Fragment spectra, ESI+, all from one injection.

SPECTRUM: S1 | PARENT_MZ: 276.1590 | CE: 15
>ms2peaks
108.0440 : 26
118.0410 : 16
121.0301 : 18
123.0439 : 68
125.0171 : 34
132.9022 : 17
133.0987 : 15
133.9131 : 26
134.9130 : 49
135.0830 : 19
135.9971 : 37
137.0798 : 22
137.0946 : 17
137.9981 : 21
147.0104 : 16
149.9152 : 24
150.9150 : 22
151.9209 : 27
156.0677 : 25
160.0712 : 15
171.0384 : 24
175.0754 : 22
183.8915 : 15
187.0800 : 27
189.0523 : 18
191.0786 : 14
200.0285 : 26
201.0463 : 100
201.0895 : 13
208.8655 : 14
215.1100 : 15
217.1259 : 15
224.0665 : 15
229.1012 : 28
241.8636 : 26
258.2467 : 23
Tentative composition C16H22NO3+. This scan alone may not settle the call. Much of the strong signal is not assigned to this ion. Eluted at 4.9 min.

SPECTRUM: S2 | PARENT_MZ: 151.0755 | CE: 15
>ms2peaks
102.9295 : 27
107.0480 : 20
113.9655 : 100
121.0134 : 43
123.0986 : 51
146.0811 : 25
The ion is C9H11O2+. This scan alone may not settle the call. Much of the strong signal is not assigned to this ion. Eluted at 5.0 min.

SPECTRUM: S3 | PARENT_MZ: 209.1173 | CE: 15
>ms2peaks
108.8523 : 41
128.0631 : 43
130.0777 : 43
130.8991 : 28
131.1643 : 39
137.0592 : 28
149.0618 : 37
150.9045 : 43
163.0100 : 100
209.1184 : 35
The ion is C12H17O3+. This scan alone may not settle the call. Much of the strong signal is not assigned to this ion. Eluted at 5.0 min.

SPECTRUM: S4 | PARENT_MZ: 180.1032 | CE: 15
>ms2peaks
105.0707 : 100 (C8H9+ (loss of C2H5NO2))
124.0521 : 99
135.0119 : 83
138.9659 : 87
The ion is C10H14NO2+. This scan alone may not settle the call. Estimated probability 0.97. The spectrum may be mixed. Eluted at 5.1 min.

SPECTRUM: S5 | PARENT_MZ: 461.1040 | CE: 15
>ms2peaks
101.0881 : 8
153.0896 : 9
175.1127 : 8 (C12H15O+)
175.1201 : 6
195.0890 : 7
220.0358 : 9
220.8721 : 7
266.1026 : 9
282.8621 : 8
285.0739 : 100 (C16H13O5+)
286.0727 : 7
286.7755 : 10
287.0751 : 7 (C12H15O8+)
314.9710 : 7
323.2047 : 7
330.7446 : 16
336.0104 : 9
341.8559 : 9
345.3422 : 15
347.6597 : 7
351.3187 : 10
353.2723 : 15
360.1750 : 8
374.9879 : 8
381.1318 : 9
395.1772 : 8
400.2722 : 7
409.3702 : 8
411.0700 : 12 (C21H15O9+ (loss of CH6O2))
416.1416 : 9
417.4119 : 18
426.7257 : 7
434.8363 : 9
454.9857 : 8
459.1319 : 12
461.1008 : 14
C22H21O11+; most likely C22H20O11 as [M+H]+. No structure assigned. This scan alone may not settle the call. Estimated probability 0.74. Eluted at 5.1 min.
Chance of each structure for C22H20O11 [M+H]+: Acacetin 7-O-glucuronide, COc1ccc(-c2cc(=O)c3c(O)cc(OC4OC(C(=O)O)C(O)C(O)C4O)cc3o2)cc1 (0.15); Oroxyloside, COc1c(OC2OC(C(=O)O)C(O)C(O)C2O)cc2oc(-c3ccccc3)cc(=O)c2c1O (0.06); Cc1ccc(-c2cc(=O)c3c(O)cc(OC4OC(C(=O)O)C(O)C(O)C4O)cc3o2)cc1O (0.04); Wogonoside, COc1c(OC2OC(C(=O)O)C(O)C(O)C2O)cc(O)c2c(=O)cc(-c3ccccc3)oc12 (0.03); not listed (0.72)

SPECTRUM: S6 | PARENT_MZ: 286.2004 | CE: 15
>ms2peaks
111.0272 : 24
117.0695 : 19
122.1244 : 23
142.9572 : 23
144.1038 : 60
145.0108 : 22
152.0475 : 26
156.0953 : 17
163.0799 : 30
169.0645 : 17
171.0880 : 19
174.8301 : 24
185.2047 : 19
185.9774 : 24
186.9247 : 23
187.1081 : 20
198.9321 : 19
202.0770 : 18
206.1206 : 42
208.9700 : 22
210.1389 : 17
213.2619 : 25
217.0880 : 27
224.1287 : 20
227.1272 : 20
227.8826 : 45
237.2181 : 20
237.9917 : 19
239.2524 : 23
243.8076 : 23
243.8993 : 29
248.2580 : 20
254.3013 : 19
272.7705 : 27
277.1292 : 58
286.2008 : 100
Tentative composition C15H28NO4+. This scan alone may not settle the call. Much of the strong signal is not assigned to this ion. Eluted at 5.2 min.

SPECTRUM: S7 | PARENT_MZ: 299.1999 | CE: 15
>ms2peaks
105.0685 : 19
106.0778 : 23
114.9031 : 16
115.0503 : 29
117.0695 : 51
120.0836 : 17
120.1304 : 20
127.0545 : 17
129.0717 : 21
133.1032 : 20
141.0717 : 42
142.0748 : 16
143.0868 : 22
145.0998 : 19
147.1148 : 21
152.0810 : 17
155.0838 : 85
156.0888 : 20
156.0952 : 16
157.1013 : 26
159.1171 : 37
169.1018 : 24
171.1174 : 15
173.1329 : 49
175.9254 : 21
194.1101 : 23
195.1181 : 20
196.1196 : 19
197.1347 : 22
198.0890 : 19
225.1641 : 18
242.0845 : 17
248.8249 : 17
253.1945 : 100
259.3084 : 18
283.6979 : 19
The ion is C20H27O2+. Much of the strong signal is not assigned to this ion. Eluted at 5.2 min.

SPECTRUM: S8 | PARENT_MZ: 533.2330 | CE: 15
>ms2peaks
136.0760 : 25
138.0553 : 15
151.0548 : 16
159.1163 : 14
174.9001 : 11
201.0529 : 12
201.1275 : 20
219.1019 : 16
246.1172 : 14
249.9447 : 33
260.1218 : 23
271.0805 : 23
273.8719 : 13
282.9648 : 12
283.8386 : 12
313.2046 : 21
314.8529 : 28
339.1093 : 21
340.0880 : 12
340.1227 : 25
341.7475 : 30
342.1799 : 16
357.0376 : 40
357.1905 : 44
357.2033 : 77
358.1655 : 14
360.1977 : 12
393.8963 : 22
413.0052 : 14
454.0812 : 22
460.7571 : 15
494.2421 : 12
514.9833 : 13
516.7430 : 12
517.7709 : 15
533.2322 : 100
Tentative composition C26H38NaO10+. This scan alone may not settle the call. Eluted at 5.2 min.

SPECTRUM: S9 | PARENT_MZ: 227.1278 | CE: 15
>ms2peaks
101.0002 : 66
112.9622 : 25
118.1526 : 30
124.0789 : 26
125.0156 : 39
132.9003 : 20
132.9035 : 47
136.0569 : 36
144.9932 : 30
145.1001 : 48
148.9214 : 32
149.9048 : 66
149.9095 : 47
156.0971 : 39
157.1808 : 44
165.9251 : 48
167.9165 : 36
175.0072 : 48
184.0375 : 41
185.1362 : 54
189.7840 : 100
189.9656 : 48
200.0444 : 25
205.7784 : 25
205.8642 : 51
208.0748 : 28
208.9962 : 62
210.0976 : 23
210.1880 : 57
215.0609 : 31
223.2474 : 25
Tentative composition C12H19O4+. May be an in-source fragment. Much of the strong signal is not assigned to this ion. Eluted at 5.2 min.

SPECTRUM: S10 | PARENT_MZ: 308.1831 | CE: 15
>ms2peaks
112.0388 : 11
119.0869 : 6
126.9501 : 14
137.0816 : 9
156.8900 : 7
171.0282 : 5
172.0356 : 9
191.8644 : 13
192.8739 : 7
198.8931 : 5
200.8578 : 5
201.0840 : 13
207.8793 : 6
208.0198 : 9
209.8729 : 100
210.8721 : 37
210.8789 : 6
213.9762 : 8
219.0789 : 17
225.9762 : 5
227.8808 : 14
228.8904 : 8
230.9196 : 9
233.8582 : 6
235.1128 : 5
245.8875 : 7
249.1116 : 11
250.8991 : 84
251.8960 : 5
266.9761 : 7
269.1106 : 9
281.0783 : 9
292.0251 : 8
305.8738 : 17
Tentative composition C15H27NNaO4+. Another ion of the same compound would help confirm this. Much of the strong signal is not assigned to this ion. Eluted at 5.3 min.

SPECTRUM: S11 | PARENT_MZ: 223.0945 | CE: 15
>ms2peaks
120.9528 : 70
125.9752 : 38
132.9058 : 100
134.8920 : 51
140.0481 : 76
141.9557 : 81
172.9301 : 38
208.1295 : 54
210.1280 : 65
Tentative composition C12H15O4+. This scan alone may not settle the call. Much of the strong signal is not assigned to this ion. The spectrum may be mixed. Eluted at 5.3 min.

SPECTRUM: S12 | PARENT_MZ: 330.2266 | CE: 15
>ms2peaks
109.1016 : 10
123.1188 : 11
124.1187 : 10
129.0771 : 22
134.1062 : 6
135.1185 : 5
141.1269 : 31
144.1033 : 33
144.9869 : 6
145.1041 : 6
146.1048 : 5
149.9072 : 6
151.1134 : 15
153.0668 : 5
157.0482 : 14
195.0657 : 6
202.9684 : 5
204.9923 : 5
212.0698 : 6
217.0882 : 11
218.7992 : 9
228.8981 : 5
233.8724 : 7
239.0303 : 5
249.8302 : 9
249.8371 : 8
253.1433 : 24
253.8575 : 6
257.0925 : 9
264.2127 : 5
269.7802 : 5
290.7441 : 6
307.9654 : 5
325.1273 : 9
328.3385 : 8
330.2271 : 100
Tentative composition C17H32NO5+. Eluted at 5.4 min.

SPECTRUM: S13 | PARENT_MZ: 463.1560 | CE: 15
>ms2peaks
194.0328 : 3
287.1255 : 100 (C15H20NaO4+)
288.1292 : 19
463.1560 : 93 (C21H28NaO10+ (precursor))
Tentative composition C21H28NaO10+. This scan alone may not settle the call. Estimated probability 0.80. Eluted at 5.4 min.

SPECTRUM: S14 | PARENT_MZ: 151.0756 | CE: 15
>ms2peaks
104.0491 : 16
104.0561 : 27
105.0708 : 13 (C8H9+ (loss of CH2O2))
107.0493 : 62 (C7H7O+ (loss of C2H4O))
108.0511 : 20
123.0815 : 100 (C8H11O+ (loss of CO))
151.0775 : 44
C9H11O2+; most likely C9H10O2 as [M+H]+. No structure assigned. Estimated probability 0.86. Eluted at 5.4 min.

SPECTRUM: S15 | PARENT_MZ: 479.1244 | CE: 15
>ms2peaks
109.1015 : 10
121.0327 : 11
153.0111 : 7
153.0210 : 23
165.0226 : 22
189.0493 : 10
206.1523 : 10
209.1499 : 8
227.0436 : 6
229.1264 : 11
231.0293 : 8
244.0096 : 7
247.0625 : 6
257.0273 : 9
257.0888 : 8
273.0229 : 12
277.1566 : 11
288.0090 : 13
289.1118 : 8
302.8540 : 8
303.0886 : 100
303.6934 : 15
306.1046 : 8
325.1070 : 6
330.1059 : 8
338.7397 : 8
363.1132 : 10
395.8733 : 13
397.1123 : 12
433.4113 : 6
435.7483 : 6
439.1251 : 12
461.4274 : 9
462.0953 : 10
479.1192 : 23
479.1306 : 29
Fragments with one fitting formula: 109.1015 C8H13+. Tentative formulas, best first: C20H23N4O8S+ (score 0.16, explains 86%). Eluted at 5.4 min.

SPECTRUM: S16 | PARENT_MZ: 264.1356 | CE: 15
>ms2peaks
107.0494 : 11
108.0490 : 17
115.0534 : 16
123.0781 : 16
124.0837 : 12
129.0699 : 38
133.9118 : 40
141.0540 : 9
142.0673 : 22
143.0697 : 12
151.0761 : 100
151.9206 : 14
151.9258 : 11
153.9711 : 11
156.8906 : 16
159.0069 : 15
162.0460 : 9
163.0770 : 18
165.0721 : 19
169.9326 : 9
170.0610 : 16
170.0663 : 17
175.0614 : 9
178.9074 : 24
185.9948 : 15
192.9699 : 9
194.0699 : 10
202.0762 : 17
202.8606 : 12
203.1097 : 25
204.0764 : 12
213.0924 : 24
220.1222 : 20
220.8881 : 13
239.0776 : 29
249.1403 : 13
Fragments with one fitting formula: 129.0699 C10H9+. Eluted at 5.5 min.

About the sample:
Instrument: Waters SYNAPT G2-S
